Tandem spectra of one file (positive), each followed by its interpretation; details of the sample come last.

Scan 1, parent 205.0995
- + below 5%: 159.092 [C10H11N2+ tryptophan immonium] 142.067 119.068
- ++ 5-20%: 189.074 118.064 [C8H8N+ loss of C3H5NO2] 132.078 [C9H10N+ loss of C2H3NO2] 144.082 [C10H10N+ loss of CH3NO2] 115.055 [C9H7+ loss of C2H6N2O2] 147.066 160.093 117.056 170.059 [C11H8NO+ loss of H2O + NH3]
- +++ 20-50%: 146.060 [C9H8NO+ loss of C2H5NO]
- ++++ above 50% of base peak: 188.071 [C11H10NO2+ loss of NH3]
Call: [M+H]+ of C11H12N2O2, probably Tryptophan, NC(Cc1c[nH]c2ccccc12)C(=O)O. Likely class: Indoles and derivatives. Confidence 0.82. Retention 0.8 min.
Candidates for C11H12N2O2 [M+H]+, with the chance of each: Tryptophan, NC(Cc1c[nH]c2ccccc12)C(=O)O 0.82; not listed 0.18

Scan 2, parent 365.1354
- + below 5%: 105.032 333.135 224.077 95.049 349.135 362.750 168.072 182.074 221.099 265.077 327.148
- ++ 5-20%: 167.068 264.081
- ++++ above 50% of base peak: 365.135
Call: Ion formula C20H22NaO5+; adduct and structure open. Another ion of the same compound would help confirm this. Retention 2.2 min.

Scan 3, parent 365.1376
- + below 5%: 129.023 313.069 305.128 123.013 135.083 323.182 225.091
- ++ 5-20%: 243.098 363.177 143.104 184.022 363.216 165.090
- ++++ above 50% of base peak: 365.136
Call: Ion formula C20H22NaO5+; adduct and structure open. Another ion of the same compound would help confirm this. Retention 4.2 min.

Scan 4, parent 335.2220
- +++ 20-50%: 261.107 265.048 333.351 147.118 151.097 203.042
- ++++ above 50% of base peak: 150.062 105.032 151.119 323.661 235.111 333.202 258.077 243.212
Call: Tentative composition C20H31O4+. A better scan would help confirm this. Much of the strong signal is not assigned to this ion. Retention 4.6 min.

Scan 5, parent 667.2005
- + below 5%: 165.049 665.318 383.257 465.157 105.036 410.177 634.252 328.094
- ++ 5-20%: 355.076 354.082 149.060 [C9H9O2+] 356.075 337.102
- ++++ above 50% of base peak: 353.078
Call: Tentative composition C32H36NaO14+. A better scan would help confirm this. Confidence 0.63. Retention 5.4 min.

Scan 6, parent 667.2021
- ++ 5-20%: 355.073 513.250 337.101 338.102 665.287 259.094 660.806 209.041 [C8H10NaO5+] 352.137 475.344 243.132 [C14H20NaO2+] 363.216 299.094 [C10H19O10+]
- ++++ above 50% of base peak: 353.078
Call: Tentative composition C32H36NaO14+. A better scan would help confirm this. Confidence 0.78. Retention 5.4 min.

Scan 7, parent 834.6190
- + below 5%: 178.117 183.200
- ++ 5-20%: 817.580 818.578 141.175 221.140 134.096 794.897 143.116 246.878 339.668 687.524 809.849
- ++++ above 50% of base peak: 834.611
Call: Tentative composition C41H88NO15+. A better scan would help confirm this. Retention 6.6 min.

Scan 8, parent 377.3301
- ++ 5-20%: 364.306 177.114 377.330 189.086 213.221 [C14H29O+ loss of C7H16O4] 315.286 [C19H39O3+ loss of C2H6O2] 333.303 134.087 107.069 [C4H11O3+] 129.072 151.091
- +++ 20-50%: 133.086
- ++++ above 50% of base peak: 363.311 [C20H43O5+ loss of CH2] 195.123 [C8H19O5+ loss of C13H26]
Call: Tentative composition C21H45O5+. Confidence 0.69. Retention 6.7 min.
Candidates for C21H44O5 [M+H]+, with the chance of each: 2-[2-[2-(2-tridecoxyethoxy)ethoxy]ethoxy]ethanol, CCCCCCCCCCCCCOCCOCCOCCOCCO 0.10; not listed 0.90

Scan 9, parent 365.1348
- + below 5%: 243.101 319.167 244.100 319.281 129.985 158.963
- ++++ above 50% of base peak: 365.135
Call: Tentative composition C20H22NaO5+. A better scan would help confirm this. Retention 9.2 min.

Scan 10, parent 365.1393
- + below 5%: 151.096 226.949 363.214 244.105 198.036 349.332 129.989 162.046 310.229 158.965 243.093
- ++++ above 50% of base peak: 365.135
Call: Tentative composition C20H22NaO5+. A better scan would help confirm this. Retention 9.5 min.

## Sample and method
Organism: Homo sapiens
MS platform: maXis
Sample: material: skin swab
Title: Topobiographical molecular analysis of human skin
